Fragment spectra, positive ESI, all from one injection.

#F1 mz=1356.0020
strong (>30%): 71.086 [C5H11+] 85.095 97.101 [C7H13+] 109.101 [C8H13+] 137.131 [C10H17+] 254.250 [C16H32NO+] 537.482 538.499
medium (5-30%): 67.085 86.062 [C4H8NO+] 95.088 111.120 123.118 [C9H15+] 124.012 165.162 [C12H21+] 179.168 221.225 [C16H29+] 225.232 [C14H29N2+] 268.270 523.483 524.474 549.486
Which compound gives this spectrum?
Best ion formula, uncertain: C72H145N2O16P2+. This ion alone may not settle the call. Confidence 0.72. Eluted at 28.8 min.

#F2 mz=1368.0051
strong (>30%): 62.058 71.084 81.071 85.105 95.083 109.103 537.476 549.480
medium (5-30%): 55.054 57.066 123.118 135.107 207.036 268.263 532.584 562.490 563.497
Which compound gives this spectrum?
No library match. No formula scored well. Low-mass fragments fit 123.118 C9H15+, 109.103 C8H13+, 81.071 C6H9+, 71.084 C5H11+, 62.058 C2H8NO+, 55.054 C4H7+. Eluted at 28.6 min.

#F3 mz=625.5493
strong (>30%): 70.065 [C4H8N+] 98.060 [C5H8NO+] 115.086 [C5H11N2O+] 116.069 [C5H10NO2+]
medium (5-30%): 55.019 [C3H3O+] 83.085 [C6H11+] 95.086 [C7H11+] 113.068 157.086 [C8H13O3+] 219.209 [C16H27+] 333.288 [C21H37N2O+] 351.280 352.371 383.321
weak (<5%): 57.072 177.155 587.514
Identity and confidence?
Likely formula C37H72N2O5 ([M+H]+, ion C37H73N2O5+). Confidence 0.74. Eluted at 28.8 min.
Structure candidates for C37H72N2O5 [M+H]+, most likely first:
5-amino-2-(9-undecanoyloxyhenicosanoylamino)pentanoic acid, CCCCCCCCCCCCC(CCCCCCCC(=O)NC(CCCN)C(=O)O)OC(=O)CCCCCCCCCC, p=0.11
5-amino-2-(9-decanoyloxydocosanoylamino)pentanoic acid, CCCCCCCCCCCCCC(CCCCCCCC(=O)NC(CCCN)C(=O)O)OC(=O)CCCCCCCCC, p=0.08
5-amino-2-(7-henicosanoyloxyundecanoylamino)pentanoic acid, CCCCCCCCCCCCCCCCCCCCC(=O)OC(CCCC)CCCCCC(=O)NC(CCCN)C(=O)O, p=0.07
5-amino-2-(7-docosanoyloxydecanoylamino)pentanoic acid, CCCCCCCCCCCCCCCCCCCCCC(=O)OC(CCC)CCCCCC(=O)NC(CCCN)C(=O)O, p=0.07
5-amino-2-(7-nonadecanoyloxytridecanoylamino)pentanoic acid, CCCCCCCCCCCCCCCCCCC(=O)OC(CCCCCC)CCCCCC(=O)NC(CCCN)C(=O)O, p=0.06
other, p=0.61

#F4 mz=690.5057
strong (>30%): 71.085 [C5H11+] 83.085 [C6H11+] 85.099 [C6H13+] 95.086 [C7H11+] 111.114 121.094
medium (5-30%): 57.070 [C4H9+] 67.056 [C5H7+] 69.066 81.073 97.099 [C7H13+] 107.083 135.112 137.134 [C10H17+] 151.150 163.144 181.157 [C12H21O+] 207.206 280.270 299.263 430.293 [C19H45NO7P+] 549.473
What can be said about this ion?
Likely formula C37H72NO8P ([M+H]+, ion C37H73NO8P+). Class: Glycerophospholipids. Confidence 0.92. Eluted at 28.6 min.

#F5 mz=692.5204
strong (>30%): 57.072 85.101 [C6H13+] 95.087 [C7H11+] 109.101 [C8H13+] 551.490
medium (5-30%): 55.052 67.056 [C5H7+] 69.067 71.085 [C5H11+] 81.069 [C6H9+] 82.072 83.083 111.111 113.133 [C8H17+] 135.117 [C10H15+] 137.135 157.163 257.261 268.257 282.270 327.282 550.473
Best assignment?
Ion formula C37H75NO8P+; adduct and structure open. Class: Glycerophospholipids. Confidence 0.99. Eluted at 28.7 min.

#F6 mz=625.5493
strong (>30%): 115.086 [C5H11N2O+]
medium (5-30%): 57.069 [C4H9+] 70.065 [C4H8N+] 116.074 159.069 351.289 [C22H39O3+]
What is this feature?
Likely formula C37H72N2O5 ([M+H]+, ion C37H73N2O5+). Confidence 0.95. Eluted at 28.6 min.
Structure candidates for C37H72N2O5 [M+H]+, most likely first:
Ornithine-containing lipid, CC(C)CCCCCCCCCCCC(=O)OC(CCCCCCCCCCCC(C)C)CC(=O)NC(CCCN)C(=O)O, p=0.13
5-amino-2-(9-decanoyloxydocosanoylamino)pentanoic acid, CCCCCCCCCCCCCC(CCCCCCCC(=O)NC(CCCN)C(=O)O)OC(=O)CCCCCCCCC, p=0.03
CCCCCCCCCCCCCCCC(=O)OC(CCCCCCCC)CCCCCCC(=O)NC(CCCN)C(=O)O, p=0.03
other, p=0.81

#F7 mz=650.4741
strong (>30%): 57.070 [C4H9+] 69.071 [C5H9+] 71.083 [C5H11+] 81.067 83.081 85.102 [C6H13+] 95.083 [C7H11+] 97.097 99.116 [C7H15+] 109.099
medium (5-30%): 67.050 80.886 97.889 123.118 [C9H15+] 151.147 [C11H19+] 271.180 509.469
What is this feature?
Best ion formula, uncertain: C34H69NO8P+. Confidence 0.80. Eluted at 28.7 min.

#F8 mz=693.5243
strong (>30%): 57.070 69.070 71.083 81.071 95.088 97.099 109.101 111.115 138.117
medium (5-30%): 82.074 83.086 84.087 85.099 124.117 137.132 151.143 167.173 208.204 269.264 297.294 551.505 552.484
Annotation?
Best ion formula, uncertain: C37H75NO8P+. What was isolated is the M+1 isotope of that ion. Confidence 0.51. Eluted at 28.8 min.

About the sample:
Organism: Streptomyces sp.
Instrument: 6530A Q-TOF LC/MS
Latitude and longitude as deposited: 26.59 N, 102.03 W
Project: Mexican Actinobacterial Isolates
